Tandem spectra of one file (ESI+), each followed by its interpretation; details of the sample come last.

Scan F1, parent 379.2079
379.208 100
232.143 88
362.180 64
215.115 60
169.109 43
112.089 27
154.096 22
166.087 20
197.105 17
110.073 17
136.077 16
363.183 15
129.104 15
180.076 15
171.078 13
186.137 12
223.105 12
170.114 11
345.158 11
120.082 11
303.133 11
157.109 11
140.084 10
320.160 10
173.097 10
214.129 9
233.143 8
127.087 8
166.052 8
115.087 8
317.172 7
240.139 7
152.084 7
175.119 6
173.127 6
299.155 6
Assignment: Likely Arg-Gly-Phe, NC(N)=NCCCC(N)C(=O)NCC(=O)NC(Cc1ccccc1)C(=O)O or a close isomer (C17H26N6O4, [M+H]+). Likely class: Polypeptides. Estimated probability 0.71. Observed at 2.3 min.
Possible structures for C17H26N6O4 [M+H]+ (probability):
  Arg-Gly-Phe, NC(N)=NCCCC(N)C(=O)NCC(=O)NC(Cc1ccccc1)C(=O)O, p=71%
  none of these, p=29%
Peak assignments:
  m/z 110.073 C5H8N3+
  m/z 115.087 C5H11N2O+
  m/z 120.082 C8H10N+
  m/z 127.087 C6H11N2O+
  m/z 129.104 C6H13N2O+
  m/z 136.077 C8H10NO+
  m/z 157.109 C6H13N4O+
  m/z 166.087 C9H12NO2+
  m/z 169.109 C7H13N4O+
  m/z 171.078 C7H11N2O3+
  m/z 173.097 C12H13O+
  m/z 180.076 C6H8N6O+•
  m/z 197.105 C8H13N4O2+
  m/z 215.115 C8H15N4O3+
  m/z 232.143 C8H18N5O3+
  m/z 303.133 C14H17N5O3+•
  m/z 317.172 C15H21N6O2+ (loss of C2H6O2)
  m/z 320.160 C14H20N6O3+•
  m/z 379.208 C17H27N6O4+ (precursor)

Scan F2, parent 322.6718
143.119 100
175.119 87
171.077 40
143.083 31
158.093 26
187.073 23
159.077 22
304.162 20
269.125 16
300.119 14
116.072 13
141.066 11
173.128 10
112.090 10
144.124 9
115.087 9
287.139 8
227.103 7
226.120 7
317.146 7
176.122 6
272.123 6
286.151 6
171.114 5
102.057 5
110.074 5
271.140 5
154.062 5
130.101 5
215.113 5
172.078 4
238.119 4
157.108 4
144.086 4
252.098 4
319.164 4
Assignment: By mass alone: 116.072 C5H10NO2+, 115.087 C5H11N2O+. Observed at 2.3 min.

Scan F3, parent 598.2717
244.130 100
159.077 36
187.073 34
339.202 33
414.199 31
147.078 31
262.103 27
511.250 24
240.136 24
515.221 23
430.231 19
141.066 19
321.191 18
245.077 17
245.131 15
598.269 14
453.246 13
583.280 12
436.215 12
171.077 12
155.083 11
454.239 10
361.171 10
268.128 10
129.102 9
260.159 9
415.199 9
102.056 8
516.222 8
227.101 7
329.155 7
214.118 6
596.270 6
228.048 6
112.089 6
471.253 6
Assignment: By mass alone: 171.077 C7H11N2O3+, 159.077 C6H11N2O3+, 141.066 C6H9N2O2+, 102.056 C4H8NO2+. Observed at 2.3 min.

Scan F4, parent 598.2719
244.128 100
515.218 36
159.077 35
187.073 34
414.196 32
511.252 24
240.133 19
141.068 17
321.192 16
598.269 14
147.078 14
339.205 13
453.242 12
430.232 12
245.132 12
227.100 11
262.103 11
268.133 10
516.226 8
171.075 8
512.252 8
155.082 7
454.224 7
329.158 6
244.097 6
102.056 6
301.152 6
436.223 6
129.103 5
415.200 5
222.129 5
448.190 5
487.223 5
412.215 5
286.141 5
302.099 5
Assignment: By mass alone: 159.077 C6H11N2O3+, 102.056 C4H8NO2+. Observed at 2.4 min.

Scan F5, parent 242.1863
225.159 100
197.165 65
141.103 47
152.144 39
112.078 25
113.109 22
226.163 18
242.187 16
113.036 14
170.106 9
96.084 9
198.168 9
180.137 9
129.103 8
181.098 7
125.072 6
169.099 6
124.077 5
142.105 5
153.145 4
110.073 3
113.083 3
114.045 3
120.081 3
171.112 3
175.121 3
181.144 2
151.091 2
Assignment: The ion is C12H24N3O2+. This scan alone may not settle the call. Observed at 2.4 min.

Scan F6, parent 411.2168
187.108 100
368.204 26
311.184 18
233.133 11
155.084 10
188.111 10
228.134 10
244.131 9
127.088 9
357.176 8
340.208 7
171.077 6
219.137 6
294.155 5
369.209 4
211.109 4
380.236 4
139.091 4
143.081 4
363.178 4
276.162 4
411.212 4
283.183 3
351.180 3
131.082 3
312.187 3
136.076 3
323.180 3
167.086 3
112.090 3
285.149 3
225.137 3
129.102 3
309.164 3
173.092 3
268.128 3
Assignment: By mass alone: 171.077 C7H11N2O3+, 127.088 C6H11N2O+. Observed at 2.4 min.

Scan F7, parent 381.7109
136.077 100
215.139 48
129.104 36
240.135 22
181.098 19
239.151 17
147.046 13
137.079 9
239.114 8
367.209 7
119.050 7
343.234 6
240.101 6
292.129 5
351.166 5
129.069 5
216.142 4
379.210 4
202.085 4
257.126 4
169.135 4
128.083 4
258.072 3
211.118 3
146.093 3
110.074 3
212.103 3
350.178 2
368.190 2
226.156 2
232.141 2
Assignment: By mass alone: 136.077 C8H10NO+, 129.104 C6H13N2O+. Commonly read as 136.077 (tyrosine immonium), though other structures fit. Observed at 2.4 min.

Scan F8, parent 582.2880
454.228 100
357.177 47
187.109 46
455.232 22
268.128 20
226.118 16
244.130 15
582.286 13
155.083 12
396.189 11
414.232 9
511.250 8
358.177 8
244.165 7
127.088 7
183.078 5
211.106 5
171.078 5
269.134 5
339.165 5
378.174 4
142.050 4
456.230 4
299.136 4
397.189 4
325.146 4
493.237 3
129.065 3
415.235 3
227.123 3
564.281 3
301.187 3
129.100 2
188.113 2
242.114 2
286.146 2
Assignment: Ion C25H40N7O9+, likely [M+H]+ of C25H39N7O9; structure open. Estimated probability 0.76. Observed at 2.5 min.
Possible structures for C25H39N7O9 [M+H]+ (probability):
  CC(N)C(=O)NCC(=O)N1CCCC1C(=O)N1CC(O)CC1C(=O)NCC(=O)N1CCCC1C(=O)NC(C)C(=O)O (in silico), p=16%
  none of these, p=84%
Peak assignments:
  m/z 127.088 C6H11N2O+
  m/z 155.083 C7H11N2O2+
  m/z 171.078 C7H11N2O3+
  m/z 183.078 C8H11N2O3+
  m/z 187.109 C8H15N2O3+
  m/z 211.106 C5H15N4O5+
  m/z 244.130 C10H18N3O4+
  m/z 268.128 C7H18N5O6+
  m/z 358.177 C19H24N3O4+
  m/z 396.189 C17H26N5O6+
  m/z 454.228 C15H32N7O9+
  m/z 582.286 C25H40N7O9+ (precursor)

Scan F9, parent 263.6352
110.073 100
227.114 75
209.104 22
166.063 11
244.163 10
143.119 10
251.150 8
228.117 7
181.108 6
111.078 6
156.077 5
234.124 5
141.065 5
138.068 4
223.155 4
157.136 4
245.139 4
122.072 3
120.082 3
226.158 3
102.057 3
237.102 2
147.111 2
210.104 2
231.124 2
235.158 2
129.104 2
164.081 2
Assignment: Unassigned. Observed at 2.6 min.

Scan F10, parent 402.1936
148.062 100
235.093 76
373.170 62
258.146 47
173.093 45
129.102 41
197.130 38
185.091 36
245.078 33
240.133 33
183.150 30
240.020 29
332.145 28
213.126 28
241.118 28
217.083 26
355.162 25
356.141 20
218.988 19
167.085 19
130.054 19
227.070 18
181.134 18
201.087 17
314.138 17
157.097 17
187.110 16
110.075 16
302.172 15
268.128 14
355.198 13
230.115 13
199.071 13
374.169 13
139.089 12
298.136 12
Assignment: By mass alone: 173.093 C7H13N2O3+. Observed at 2.6 min.

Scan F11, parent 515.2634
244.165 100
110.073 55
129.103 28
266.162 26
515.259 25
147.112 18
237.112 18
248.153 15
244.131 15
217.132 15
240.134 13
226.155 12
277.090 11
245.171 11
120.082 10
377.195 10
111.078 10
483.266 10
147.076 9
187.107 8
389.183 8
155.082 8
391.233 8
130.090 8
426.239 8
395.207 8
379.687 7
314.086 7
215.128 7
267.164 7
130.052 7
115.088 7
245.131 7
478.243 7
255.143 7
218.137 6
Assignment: By mass alone: 120.082 C8H10N+, 115.088 C5H11N2O+. Observed at 2.7 min.

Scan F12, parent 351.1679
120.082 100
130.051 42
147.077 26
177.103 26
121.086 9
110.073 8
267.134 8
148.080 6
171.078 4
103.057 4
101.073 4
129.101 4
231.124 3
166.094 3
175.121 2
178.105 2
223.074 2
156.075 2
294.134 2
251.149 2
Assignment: [M+H]+ of C16H22N4O5; a weak lead is Gly-Phe-Gln, NCC(=O)NC(Cc1ccccc1)C(=O)NC(CCC(N)=O)C(=O)O or something close to it. Estimated probability 0.69. Observed at 2.7 min.
Possible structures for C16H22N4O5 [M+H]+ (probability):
  Gly-Phe-Gln, NCC(=O)NC(Cc1ccccc1)C(=O)NC(CCC(N)=O)C(=O)O, p=69%
  none of these, p=31%
Peak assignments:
  m/z 120.082 C8H10N+
  m/z 130.051 C5H8NO3+
  m/z 147.077 C5H11N2O3+
  m/z 171.078 C7H11N2O3+
  m/z 177.103 C10H13N2O+
  m/z 267.134 C13H19N2O4+ (loss of C3H4N2O)

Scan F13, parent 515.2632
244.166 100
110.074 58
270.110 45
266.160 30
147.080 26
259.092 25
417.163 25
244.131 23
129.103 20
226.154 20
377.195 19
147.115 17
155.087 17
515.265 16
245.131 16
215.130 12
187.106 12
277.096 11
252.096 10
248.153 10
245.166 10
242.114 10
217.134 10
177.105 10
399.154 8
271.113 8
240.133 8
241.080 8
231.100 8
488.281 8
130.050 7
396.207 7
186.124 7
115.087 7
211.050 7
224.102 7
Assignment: By mass alone: 155.087 C12H11+, 130.050 C5H8NO3+, 129.103 C6H13N2O+, 115.087 C5H11N2O+. Observed at 2.7 min.

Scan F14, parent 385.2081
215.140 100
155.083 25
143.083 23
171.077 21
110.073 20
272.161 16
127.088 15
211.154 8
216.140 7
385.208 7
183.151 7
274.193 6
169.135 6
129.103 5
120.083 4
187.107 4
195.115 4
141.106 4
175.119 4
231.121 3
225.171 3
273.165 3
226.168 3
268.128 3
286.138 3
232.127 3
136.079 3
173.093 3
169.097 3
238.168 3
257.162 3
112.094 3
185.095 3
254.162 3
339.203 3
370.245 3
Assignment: Tentative composition C17H29N4O6+. Estimated probability 0.56. Observed at 2.8 min.
Peak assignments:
  m/z 110.073 C5H8N3+
  m/z 127.088 C6H11N2O+
  m/z 129.103 C6H13N2O+
  m/z 143.083 C6H11N2O2+
  m/z 155.083 C7H11N2O2+
  m/z 169.135 C9H17N2O+
  m/z 171.077 C7H11N2O3+
  m/z 215.140 C10H19N2O3+
  m/z 216.140 C14H18NO+
  m/z 272.161 C12H22N3O4+
  m/z 274.193 C16H24N3O+
  m/z 385.208 C17H29N4O6+ (precursor)

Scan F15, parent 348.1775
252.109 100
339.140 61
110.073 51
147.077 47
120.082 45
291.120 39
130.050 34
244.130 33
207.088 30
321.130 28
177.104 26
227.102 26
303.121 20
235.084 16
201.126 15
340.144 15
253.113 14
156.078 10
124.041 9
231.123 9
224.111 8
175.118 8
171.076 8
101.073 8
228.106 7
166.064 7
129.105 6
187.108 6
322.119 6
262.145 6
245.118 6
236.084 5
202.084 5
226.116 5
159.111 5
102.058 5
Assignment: Precursor loses C2H7N to 303.121. By mass alone: 147.077 C5H11N2O3+, 130.050 C5H8NO3+, 120.082 C8H10N+. Commonly read as 120.082 (phenylalanine immonium), though other structures fit. Observed at 2.8 min.

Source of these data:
Organism: Staphylococcus aureus
Acquired on: maXis
Preparation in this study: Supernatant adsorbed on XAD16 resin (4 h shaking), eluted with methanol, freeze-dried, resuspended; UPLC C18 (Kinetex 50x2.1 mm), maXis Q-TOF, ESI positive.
Setting: anaerobic culture
Medium: BHI liquid medium
Material: culture supernatant XAD16 extract
Method: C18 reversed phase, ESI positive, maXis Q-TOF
Treatment: monoculture
Strain: JE2
Dataset: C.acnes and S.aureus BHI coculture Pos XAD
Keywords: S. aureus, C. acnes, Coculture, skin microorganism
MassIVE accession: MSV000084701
